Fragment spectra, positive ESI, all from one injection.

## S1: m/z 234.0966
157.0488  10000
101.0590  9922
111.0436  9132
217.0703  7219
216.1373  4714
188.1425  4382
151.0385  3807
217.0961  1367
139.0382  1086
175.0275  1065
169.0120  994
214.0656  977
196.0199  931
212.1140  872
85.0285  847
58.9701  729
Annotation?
Precursor loses NH3 to 217.0703. Fragments with one fitting formula: 85.0285 C4H5O2+. No confident formula. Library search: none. It comes off at 2.9 min.

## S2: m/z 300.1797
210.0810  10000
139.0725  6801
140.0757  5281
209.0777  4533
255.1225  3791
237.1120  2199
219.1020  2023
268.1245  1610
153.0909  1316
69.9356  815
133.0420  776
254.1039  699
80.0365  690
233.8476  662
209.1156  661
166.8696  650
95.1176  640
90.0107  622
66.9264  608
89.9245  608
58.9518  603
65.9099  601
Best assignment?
Composition C15H26NO5+; not identified further. A better scan would help confirm this. It comes off at 4.0 min.

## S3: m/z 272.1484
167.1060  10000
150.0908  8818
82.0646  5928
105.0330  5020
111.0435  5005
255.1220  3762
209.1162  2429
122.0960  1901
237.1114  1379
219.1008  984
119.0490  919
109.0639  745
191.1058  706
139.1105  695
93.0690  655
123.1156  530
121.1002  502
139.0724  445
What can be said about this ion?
Precursor loses NH3 to 255.1220, H2O + NH3 to 237.1114. Formula candidates: C13H22NO5+ 0.90. Under C13H22NO5+: main product ions: 255.1220 C13H19O5+, 237.1114 C13H17O4+, 219.1008 C13H15O3+, 209.1162 C12H17O3+, 191.1058 C12H15O2+, 167.1060 C10H15O2+, 150.0908 C9H12NO+, 139.1105 C9H15O+, 123.1156 C9H15+, 121.1002 C9H13+, 119.0490 C8H7O+, 111.0435 C6H7O2+, 109.0639 C7H9O+, 105.0330 C7H5O+, 93.0690 C7H9+. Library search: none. It comes off at 4.2 min.

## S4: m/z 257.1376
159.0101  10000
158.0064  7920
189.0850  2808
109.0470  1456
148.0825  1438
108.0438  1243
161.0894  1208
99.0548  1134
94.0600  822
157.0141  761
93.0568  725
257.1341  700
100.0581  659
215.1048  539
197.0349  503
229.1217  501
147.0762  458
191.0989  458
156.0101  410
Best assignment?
Tentative composition C13H21O5+. Another ion of the same compound would help confirm this. Some main peaks are unassigned, so the spectrum may be mixed. It comes off at 4.4 min.

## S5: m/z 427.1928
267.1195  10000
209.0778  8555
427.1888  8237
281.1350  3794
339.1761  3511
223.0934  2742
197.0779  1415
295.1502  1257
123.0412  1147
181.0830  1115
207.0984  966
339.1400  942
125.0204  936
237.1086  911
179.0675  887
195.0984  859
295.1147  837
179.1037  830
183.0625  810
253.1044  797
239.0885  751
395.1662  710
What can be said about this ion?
Precursor loses C5H8O4 to 295.1502, C6H10O4 to 281.1350. Formula candidates: C19H32NaO9+ 0.16. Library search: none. It comes off at 4.5 min.

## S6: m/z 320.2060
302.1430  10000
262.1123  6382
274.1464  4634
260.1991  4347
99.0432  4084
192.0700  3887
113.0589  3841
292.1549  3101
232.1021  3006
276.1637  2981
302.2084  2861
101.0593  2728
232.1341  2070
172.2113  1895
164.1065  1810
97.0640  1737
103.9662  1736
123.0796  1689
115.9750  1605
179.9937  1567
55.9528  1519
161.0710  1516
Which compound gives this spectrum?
Composition C15H30NO6+; not identified further. Another ion of the same compound would help confirm this. It comes off at 5.1 min.

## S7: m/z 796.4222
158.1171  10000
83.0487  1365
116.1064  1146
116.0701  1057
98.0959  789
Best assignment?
Fragments with one fitting formula: 116.0701 C5H10NO2+, 98.0959 C6H12N+. No confident formula. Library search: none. It comes off at 5.6 min.

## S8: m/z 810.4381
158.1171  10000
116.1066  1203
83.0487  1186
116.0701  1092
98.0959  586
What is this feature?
Fragments with one fitting formula: 116.0701 C5H10NO2+, 98.0959 C6H12N+. No confident formula. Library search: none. It comes off at 6.6 min.

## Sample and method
MS platform: LTQ Orbitrap Elite
Study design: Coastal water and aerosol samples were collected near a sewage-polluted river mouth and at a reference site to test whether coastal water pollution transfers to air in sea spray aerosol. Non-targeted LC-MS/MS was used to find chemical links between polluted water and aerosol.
Sample: run type: standard; material: sea spray aerosol on filter
Data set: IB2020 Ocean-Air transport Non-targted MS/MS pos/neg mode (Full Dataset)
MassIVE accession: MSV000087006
